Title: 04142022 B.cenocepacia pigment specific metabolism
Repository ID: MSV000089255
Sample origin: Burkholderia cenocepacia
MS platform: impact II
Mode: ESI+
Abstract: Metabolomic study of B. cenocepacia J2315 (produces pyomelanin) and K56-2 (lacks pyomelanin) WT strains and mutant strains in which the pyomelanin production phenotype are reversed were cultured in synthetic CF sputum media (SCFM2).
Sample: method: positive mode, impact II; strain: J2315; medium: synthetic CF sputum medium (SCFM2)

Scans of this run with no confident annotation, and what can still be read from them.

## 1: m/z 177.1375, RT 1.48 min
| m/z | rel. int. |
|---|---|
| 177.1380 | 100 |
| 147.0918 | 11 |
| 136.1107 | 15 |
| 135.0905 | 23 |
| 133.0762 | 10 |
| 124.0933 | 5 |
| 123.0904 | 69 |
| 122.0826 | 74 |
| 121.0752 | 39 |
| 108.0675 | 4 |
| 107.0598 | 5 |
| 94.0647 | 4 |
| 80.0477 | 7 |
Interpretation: C11H17N2+; most likely C11H16N2 as [M+H]+. No structure assigned. Estimated probability 0.85.

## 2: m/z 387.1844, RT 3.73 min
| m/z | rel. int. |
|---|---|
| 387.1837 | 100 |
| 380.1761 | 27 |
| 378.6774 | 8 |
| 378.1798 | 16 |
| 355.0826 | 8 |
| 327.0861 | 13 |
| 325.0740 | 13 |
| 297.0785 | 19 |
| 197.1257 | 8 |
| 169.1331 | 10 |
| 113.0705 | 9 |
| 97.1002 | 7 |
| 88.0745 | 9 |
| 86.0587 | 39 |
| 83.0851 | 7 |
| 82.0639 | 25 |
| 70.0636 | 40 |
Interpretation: Low-mass fragments fit 113.0705 C5H9N2O+, 88.0745 C4H10NO+, 82.0639 C5H8N+.

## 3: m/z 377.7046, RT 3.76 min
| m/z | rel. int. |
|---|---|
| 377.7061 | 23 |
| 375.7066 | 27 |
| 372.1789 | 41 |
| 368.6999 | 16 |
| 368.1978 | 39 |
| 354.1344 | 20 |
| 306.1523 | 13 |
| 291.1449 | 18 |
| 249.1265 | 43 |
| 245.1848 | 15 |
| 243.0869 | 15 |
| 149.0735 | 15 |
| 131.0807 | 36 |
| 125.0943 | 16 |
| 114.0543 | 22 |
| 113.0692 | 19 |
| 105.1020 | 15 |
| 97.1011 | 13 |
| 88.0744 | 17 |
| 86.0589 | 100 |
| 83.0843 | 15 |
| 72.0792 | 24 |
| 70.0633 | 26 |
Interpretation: Low-mass fragments fit 131.0807 C5H11N2O2+, 114.0543 C5H8NO2+, 86.0589 C4H8NO+.

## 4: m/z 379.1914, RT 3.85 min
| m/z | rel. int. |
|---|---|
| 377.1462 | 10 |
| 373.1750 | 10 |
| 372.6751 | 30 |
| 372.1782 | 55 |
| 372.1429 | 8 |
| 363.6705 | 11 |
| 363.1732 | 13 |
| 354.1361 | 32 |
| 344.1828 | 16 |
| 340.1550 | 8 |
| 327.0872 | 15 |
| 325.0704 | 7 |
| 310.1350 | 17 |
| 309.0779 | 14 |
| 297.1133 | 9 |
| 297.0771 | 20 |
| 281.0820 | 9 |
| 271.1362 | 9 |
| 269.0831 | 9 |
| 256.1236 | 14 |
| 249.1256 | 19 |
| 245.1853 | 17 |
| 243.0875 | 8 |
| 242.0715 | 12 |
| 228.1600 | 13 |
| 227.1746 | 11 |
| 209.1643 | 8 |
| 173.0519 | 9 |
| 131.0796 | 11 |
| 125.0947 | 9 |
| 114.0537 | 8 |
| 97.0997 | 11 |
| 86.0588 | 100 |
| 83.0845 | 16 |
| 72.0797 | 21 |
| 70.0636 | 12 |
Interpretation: Low-mass fragments fit 86.0588 C4H8NO+, 83.0845 C6H11+, 72.0797 C4H10N+.

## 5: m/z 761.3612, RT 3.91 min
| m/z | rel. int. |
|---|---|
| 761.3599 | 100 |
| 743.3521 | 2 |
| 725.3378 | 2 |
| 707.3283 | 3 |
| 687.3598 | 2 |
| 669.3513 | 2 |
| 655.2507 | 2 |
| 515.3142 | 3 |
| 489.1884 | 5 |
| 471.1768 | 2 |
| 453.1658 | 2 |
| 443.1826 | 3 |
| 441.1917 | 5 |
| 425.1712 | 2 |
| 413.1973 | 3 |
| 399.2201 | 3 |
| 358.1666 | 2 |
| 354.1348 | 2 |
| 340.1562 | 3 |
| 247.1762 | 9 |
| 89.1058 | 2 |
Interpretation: Losses from the precursor: 2 H2O to 725.3378, 3 H2O to 707.3283, C2H2O3 to 687.3598.

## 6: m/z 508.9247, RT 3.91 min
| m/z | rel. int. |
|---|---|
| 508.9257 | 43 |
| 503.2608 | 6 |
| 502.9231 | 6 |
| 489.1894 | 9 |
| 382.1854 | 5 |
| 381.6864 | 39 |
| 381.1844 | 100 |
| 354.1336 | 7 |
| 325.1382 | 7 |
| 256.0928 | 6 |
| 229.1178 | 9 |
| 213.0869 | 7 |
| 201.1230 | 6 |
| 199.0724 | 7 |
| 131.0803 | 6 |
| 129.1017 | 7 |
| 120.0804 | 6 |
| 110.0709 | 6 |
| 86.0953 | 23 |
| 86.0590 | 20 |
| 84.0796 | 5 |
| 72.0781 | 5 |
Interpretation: Low-mass fragments fit 129.1017 C6H13N2O+, 86.0953 C5H12N+, 86.0590 C4H8NO+. Often a marker: 86.0953 (leucine or isoleucine immonium); isomers are possible.

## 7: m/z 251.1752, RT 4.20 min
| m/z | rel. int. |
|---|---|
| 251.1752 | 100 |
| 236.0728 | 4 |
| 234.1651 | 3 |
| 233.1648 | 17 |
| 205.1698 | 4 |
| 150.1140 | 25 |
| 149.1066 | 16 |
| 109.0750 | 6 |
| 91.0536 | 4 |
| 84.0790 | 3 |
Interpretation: Losses from the precursor: H2O to 233.1648, CH2O2 to 205.1698. Low-mass fragments fit 149.1066 C9H13N2+, 109.0750 C6H9N2+, 91.0536 C7H7+. Often a marker: 91.0536 (benzyl or tropylium); isomers are possible.

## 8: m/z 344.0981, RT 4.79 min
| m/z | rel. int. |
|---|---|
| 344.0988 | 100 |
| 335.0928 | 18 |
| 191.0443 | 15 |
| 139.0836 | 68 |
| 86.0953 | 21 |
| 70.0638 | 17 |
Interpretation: Low-mass fragments fit 86.0953 C5H12N+. Often a marker: 86.0953 (leucine or isoleucine immonium); isomers are possible.

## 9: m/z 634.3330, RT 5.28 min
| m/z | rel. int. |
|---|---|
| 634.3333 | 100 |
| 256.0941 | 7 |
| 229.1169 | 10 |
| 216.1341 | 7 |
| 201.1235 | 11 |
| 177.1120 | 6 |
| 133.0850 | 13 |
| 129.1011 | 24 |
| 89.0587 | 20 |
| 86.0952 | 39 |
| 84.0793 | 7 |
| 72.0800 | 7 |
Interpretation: Low-mass fragments fit 129.1011 C6H13N2O+, 89.0587 C4H9O2+, 86.0952 C5H12N+. Often a marker: 89.0587 (polyethylene glycol unit), 86.0952 (leucine or isoleucine immonium); isomers are possible.

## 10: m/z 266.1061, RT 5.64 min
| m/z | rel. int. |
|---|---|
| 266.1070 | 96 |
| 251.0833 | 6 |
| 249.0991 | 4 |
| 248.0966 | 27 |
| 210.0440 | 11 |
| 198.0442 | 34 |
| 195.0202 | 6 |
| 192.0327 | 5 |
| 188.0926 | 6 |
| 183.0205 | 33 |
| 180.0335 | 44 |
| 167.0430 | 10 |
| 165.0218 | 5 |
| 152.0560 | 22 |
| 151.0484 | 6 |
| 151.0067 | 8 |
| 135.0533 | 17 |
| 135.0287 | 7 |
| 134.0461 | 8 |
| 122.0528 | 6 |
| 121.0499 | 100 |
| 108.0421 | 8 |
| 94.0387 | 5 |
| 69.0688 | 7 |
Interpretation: Low-mass fragments fit 121.0499 C5H5N4+, 69.0688 C5H9+.

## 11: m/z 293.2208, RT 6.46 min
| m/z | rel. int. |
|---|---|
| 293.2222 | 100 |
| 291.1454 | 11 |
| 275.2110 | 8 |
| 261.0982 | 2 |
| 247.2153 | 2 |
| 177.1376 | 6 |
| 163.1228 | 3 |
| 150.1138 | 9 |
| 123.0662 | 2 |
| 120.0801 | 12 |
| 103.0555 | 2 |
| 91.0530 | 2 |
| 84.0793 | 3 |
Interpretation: Losses from the precursor: CH2O2 to 247.2153. Low-mass fragments fit 120.0801 C8H10N+, 91.0530 C7H7+. Often a marker: 120.0801 (phenylalanine immonium); isomers are possible.

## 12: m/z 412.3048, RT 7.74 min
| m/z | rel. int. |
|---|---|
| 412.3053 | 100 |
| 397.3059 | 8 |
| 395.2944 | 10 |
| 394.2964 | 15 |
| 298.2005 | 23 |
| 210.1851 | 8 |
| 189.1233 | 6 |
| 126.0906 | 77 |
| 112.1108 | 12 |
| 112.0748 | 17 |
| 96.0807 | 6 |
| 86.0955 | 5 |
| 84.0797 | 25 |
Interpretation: Ranked ion formulas (unconfirmed): C23H42NO5+ (score 0.96, explains 57%). Top candidate: [M+H]+ of C23H41NO5. Low-mass fragments fit 126.0906 C7H12NO+, 112.0748 C6H10NO+, 84.0797 C5H10N+. Often a marker: 84.0797 (lysine or pipecolate immonium); isomers are possible.

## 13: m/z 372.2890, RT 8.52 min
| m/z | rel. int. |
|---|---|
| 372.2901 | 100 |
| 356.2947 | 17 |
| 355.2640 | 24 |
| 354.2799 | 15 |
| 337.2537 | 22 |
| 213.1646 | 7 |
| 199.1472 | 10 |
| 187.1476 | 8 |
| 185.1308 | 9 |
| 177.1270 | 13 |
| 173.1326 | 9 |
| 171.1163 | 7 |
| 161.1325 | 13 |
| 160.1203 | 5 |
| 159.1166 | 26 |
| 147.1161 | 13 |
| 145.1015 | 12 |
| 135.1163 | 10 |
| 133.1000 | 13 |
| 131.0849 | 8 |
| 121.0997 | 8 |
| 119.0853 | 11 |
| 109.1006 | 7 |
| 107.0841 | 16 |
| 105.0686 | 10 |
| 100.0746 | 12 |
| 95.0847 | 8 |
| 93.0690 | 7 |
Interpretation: Low-mass fragments fit 147.1161 C11H15+, 133.1000 C10H13+, 107.0841 C8H11+.

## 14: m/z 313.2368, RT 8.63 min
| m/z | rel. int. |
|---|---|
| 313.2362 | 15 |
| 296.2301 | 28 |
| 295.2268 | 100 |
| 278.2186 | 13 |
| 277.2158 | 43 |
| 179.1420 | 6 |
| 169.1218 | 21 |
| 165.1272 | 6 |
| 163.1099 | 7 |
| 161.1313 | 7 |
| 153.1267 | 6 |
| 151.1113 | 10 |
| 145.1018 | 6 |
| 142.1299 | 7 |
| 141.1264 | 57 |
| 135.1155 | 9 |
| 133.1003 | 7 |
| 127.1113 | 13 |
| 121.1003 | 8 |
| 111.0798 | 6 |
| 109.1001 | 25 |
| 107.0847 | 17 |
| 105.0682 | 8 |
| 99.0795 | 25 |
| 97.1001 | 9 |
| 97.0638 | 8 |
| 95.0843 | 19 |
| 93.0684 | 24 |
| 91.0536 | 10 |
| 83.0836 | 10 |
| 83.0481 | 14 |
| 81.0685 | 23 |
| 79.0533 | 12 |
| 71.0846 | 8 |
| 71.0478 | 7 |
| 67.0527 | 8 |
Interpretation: Ion formula C18H33O4+; adduct and structure open. Estimated probability 1.00.

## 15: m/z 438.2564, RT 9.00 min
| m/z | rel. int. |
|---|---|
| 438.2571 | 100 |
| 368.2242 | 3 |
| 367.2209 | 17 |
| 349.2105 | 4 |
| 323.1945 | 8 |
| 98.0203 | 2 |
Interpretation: Ranked ion formulas (unconfirmed): C20H37N3NaO6+ (score 0.17, explains 100%).

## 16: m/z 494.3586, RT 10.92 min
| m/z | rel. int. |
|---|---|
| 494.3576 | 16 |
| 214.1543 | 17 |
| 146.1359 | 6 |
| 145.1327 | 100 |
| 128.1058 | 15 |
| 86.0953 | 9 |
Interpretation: Low-mass fragments fit 145.1327 C7H17N2O+, 128.1058 C7H14NO+, 86.0953 C5H12N+.

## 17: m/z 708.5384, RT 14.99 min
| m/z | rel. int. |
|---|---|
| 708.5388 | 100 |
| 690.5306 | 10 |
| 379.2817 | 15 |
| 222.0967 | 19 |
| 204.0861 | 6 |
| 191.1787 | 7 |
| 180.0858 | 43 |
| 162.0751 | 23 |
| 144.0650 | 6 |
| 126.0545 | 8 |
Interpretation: [M+H]+ of C41H73NO8; best candidate, uncertain: Bacteriohopanetetrol carbapseudopentose ether, CC(CCC(O)C(O)C(O)COC1C(N)C(O)C(O)C1(O)CO)C1CCC2(C)C1CCC1(C)C2CCC2C3(C)CCCC(C)(C)C3CCC21C. Likely class: Prenol lipids. Estimated probability 0.65.
Ranked candidates for C41H73NO8 [M+H]+: 65% Bacteriohopanetetrol carbapseudopentose ether, CC(CCC(O)C(O)C(O)COC1C(N)C(O)C(O)C1(O)CO)C1CCC2(C)C1CCC1(C)C2CCC2C3(C)CCCC(C)(C)C3CCC21C; 4% Bacteriohopanetetrol glucosamine, CC(CCC(O)C(O)C(O)COC1OC(CO)C(O)C(O)C1N)C1CCC2(C)C1CCC1(C)C2CCC2C3(C)CCCC(C)(C)C3CCC21C; 31% something else

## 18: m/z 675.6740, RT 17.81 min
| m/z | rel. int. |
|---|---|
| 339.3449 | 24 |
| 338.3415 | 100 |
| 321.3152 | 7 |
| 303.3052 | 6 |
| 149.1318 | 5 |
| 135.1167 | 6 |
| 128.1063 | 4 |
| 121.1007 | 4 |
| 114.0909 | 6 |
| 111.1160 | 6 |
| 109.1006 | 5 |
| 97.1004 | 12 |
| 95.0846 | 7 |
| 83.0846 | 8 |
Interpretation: Ion formula C44H87N2O2+; adduct and structure open.
